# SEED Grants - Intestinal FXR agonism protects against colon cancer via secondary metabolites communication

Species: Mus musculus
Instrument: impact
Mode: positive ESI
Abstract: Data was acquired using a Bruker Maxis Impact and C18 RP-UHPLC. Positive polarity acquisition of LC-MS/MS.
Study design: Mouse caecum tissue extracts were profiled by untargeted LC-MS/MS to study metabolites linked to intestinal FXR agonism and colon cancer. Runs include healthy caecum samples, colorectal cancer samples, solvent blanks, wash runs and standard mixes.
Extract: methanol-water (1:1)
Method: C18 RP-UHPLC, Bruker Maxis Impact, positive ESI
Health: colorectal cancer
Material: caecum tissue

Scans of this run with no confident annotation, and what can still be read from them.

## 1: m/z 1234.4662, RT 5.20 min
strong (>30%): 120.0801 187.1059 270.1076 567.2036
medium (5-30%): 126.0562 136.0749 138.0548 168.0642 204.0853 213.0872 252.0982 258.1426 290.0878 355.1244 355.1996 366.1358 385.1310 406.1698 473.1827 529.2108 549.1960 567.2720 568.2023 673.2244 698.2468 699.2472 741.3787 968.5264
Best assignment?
Fragments with one fitting formula: 138.0548 C7H8NO2+, 120.0801 C8H10N+.

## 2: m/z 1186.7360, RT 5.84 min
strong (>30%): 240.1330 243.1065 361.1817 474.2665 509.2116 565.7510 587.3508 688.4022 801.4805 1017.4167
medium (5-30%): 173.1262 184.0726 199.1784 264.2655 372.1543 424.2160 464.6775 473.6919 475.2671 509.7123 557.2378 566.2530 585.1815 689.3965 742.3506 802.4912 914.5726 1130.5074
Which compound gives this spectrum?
Not annotated.

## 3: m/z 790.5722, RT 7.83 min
strong (>30%): 184.0725 478.3267 [C24H49NO6P+] 502.3287 [C26H49NO6P+] 503.3286 [C30H48O4P+]
medium (5-30%): 86.0986 124.9998 [C2H6O4P+] 146.9827 [C4H4O4P+] 163.0163 185.0734 186.0785 363.9872 365.9748 419.2506 479.3385 480.3367 498.2357 504.3388 516.2374 520.2326 575.4988 [C37H67O4+] 576.5071 [C33H71NO4P+] 585.5331 [C36H74O3P+] 651.5279 731.5062 732.5082 790.5740 [precursor]
weak (<5%): 496.2336 521.2327
Annotation?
A weak lead: PC O-38:7, C46H80NO7P, [M+H]+.

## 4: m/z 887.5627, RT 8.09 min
strong (>30%): 341.3046 [C21H41O3+] 625.5159 627.5339 [C41H71O4+] 628.5410 [C41H72O4+•]
medium (5-30%): 93.0721 95.0825 97.1043 105.0698 [C8H9+] 155.0115 184.0716 191.1840 203.1825 265.2487 270.2276 339.2862 [C21H39O3+] 340.2927 342.3069 576.5123 [C37H68O4+•] 623.5085 [C34H71O9+] 624.5114 626.5255 [C41H70O4+•] 629.5473
weak (<5%): 186.9537 267.2627 269.2274 502.3309 604.9066 760.5870
Annotation?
Ion C47H84O13P+, likely [M+H]+ of C47H83O13P; structure open.

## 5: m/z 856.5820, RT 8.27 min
strong (>30%): 146.9814 [C2H5NaO4P+] 673.5157 674.5200 797.5085 [C45H75NaO8P+ loss of C3H9N] 798.5103 [C45H76NaO8P+•] 856.5818 [precursor]
medium (5-30%): 184.0730 651.5364 652.5386 675.5179 799.5125
weak (<5%): 86.0977 164.9904 185.0730 273.9960 283.0179 469.2710 502.3313 506.3583 513.2344 [C27H39NaO6P+] 550.3231 653.5405 671.5007 672.5032 676.5281 795.4807 800.5141 854.5842
Which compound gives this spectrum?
A weak lead: PC 40:6, C48H84NO8P, [M+Na]+.

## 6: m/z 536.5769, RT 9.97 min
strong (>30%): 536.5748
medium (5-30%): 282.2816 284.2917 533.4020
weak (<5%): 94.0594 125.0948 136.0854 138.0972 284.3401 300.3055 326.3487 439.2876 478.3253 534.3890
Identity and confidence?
Tentative composition C36H74NO+. The call may need more than this one scan.
